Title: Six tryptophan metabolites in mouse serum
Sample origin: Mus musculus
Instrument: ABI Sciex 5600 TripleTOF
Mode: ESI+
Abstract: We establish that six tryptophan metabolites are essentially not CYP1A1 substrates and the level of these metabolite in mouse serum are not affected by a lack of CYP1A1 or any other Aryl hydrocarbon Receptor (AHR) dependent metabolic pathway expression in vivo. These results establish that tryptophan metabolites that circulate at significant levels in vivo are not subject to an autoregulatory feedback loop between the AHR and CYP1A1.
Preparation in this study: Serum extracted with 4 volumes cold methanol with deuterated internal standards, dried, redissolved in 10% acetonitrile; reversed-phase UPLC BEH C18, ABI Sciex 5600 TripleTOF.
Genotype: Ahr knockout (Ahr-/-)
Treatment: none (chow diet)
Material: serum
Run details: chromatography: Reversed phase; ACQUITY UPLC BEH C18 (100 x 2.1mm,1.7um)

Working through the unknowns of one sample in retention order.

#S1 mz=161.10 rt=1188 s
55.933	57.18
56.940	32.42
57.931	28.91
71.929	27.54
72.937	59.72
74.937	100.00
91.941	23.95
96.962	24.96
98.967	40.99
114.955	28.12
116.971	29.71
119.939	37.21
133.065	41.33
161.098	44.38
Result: Likely inorganic or metal-containing ion. Confidence 0.80.

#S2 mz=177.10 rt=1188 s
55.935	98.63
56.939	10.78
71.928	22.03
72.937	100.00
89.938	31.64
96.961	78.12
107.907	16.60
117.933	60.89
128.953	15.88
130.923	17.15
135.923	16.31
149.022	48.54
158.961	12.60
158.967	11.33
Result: Likely inorganic or metal-containing ion. Confidence 0.80.

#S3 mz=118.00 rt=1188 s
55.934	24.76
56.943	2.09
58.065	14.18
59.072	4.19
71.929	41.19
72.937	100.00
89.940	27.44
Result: Likely inorganic or metal-containing ion. Confidence 0.80.

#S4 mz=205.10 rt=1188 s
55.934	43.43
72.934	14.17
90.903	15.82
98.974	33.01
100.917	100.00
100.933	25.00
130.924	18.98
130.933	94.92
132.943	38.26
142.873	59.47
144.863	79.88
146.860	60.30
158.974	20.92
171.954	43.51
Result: Likely inorganic or metal-containing ion. A better scan would help confirm this. Confidence 0.78.

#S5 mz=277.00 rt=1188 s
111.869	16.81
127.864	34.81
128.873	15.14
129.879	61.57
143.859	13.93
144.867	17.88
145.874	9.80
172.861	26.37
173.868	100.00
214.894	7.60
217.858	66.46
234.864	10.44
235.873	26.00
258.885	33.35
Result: Likely inorganic or metal-containing ion. Confidence 0.80.

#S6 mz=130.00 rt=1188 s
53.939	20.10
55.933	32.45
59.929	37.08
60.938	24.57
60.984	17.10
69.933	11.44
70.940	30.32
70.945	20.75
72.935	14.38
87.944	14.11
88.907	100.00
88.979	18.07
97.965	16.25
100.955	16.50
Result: Likely inorganic or metal-containing ion. Confidence 0.80.

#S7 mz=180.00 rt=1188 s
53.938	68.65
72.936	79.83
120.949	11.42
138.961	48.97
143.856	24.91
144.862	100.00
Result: Likely inorganic or metal-containing ion. A better scan would help confirm this. Confidence 0.78.

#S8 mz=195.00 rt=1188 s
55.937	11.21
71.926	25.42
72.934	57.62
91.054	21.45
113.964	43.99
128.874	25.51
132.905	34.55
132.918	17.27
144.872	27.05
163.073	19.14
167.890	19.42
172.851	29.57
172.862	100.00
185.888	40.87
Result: Likely inorganic or metal-containing ion. Confidence 0.80.

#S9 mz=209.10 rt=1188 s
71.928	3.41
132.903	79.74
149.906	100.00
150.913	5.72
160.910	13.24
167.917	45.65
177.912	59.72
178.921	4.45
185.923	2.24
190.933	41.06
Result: Likely inorganic or metal-containing ion. Confidence 0.80.

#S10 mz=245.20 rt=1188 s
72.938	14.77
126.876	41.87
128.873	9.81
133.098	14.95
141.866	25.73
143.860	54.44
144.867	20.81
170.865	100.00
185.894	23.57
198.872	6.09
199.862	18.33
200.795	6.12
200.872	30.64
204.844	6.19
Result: Likely inorganic or metal-containing ion. A better scan would help confirm this. Confidence 0.78.

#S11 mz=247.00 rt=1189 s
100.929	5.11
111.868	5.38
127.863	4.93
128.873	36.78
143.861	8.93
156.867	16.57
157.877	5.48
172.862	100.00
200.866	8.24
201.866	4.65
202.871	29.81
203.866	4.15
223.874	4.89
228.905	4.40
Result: Likely inorganic or metal-containing ion. Confidence 0.80.

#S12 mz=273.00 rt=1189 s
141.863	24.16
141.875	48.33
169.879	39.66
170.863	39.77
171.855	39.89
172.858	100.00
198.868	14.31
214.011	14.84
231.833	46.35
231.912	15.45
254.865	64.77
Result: Likely inorganic or metal-containing ion. A better scan would help confirm this. Confidence 0.78.

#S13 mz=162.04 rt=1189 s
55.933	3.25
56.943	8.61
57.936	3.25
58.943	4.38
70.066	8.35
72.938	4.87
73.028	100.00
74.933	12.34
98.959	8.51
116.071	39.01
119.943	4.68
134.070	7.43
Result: By mass alone: 73.028 C3H5O2+.

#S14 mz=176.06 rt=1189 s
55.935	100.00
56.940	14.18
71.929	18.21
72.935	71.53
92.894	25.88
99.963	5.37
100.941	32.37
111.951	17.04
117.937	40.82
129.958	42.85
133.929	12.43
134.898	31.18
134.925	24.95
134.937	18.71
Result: Likely inorganic or metal-containing ion. Confidence 0.80.

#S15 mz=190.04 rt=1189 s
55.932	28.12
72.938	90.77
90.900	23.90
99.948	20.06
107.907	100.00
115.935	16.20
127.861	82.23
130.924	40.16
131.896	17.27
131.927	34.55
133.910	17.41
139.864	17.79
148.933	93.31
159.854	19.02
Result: Likely inorganic or metal-containing ion. Confidence 0.80.

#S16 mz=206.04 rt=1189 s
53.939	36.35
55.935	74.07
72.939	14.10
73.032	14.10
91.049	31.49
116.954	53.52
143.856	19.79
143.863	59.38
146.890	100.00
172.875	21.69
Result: Likely inorganic or metal-containing ion. A better scan would help confirm this. Confidence 0.78.

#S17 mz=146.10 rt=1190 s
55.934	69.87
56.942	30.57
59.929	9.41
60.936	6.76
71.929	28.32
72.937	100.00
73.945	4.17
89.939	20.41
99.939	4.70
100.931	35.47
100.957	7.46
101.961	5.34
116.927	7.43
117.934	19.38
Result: Likely inorganic or metal-containing ion. Confidence 0.80.

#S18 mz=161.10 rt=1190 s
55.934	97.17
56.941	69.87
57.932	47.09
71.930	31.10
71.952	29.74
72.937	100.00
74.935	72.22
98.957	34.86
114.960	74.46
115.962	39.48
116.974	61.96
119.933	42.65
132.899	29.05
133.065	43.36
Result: Likely inorganic or metal-containing ion. Confidence 0.80.

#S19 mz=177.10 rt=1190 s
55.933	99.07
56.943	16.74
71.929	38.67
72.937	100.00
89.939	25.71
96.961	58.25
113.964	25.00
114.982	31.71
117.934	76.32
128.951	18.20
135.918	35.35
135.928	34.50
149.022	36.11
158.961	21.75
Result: Likely inorganic or metal-containing ion. Confidence 0.80.

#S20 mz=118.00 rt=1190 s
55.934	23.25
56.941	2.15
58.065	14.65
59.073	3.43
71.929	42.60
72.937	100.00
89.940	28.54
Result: Likely inorganic or metal-containing ion. Confidence 0.80.

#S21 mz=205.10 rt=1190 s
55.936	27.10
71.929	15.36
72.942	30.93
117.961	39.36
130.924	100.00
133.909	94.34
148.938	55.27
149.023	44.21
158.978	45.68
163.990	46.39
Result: Likely inorganic or metal-containing ion. A better scan would help confirm this. Confidence 0.78.

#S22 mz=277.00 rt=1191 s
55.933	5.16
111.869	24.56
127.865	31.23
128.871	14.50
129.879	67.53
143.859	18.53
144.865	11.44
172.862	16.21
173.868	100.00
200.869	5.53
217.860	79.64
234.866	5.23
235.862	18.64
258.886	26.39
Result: Likely inorganic or metal-containing ion. Confidence 0.80.

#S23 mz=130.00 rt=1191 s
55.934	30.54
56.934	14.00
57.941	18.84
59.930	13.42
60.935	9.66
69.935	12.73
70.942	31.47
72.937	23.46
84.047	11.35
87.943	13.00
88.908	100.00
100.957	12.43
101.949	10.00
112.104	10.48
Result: Likely inorganic or metal-containing ion. Confidence 0.80.

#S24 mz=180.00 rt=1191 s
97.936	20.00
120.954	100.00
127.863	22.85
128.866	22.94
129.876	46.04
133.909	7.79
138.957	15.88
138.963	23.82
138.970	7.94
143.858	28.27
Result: Likely inorganic or metal-containing ion. Confidence 0.80.

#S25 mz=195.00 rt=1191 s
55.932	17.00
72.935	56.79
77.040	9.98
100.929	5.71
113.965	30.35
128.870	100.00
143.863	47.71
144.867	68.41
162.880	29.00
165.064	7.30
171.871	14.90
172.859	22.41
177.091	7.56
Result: Likely inorganic or metal-containing ion. Confidence 0.80.

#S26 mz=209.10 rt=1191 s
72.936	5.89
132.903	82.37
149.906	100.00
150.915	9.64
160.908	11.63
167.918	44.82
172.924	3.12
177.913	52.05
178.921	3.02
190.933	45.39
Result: Likely inorganic or metal-containing ion. Confidence 0.80.

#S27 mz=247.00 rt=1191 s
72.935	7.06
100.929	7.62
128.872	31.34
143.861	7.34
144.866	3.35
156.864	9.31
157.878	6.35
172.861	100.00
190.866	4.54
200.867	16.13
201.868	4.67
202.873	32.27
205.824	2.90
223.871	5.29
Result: Likely inorganic or metal-containing ion. Confidence 0.80.

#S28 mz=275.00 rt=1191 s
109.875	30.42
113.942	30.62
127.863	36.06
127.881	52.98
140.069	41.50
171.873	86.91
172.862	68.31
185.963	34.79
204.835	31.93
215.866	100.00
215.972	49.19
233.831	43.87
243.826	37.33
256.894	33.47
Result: Likely inorganic or metal-containing ion. A better scan would help confirm this. Confidence 0.78.

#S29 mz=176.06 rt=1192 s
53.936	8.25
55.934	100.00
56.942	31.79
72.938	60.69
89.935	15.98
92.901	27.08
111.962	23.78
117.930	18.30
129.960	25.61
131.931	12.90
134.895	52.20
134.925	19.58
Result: Likely inorganic or metal-containing ion. Confidence 0.80.
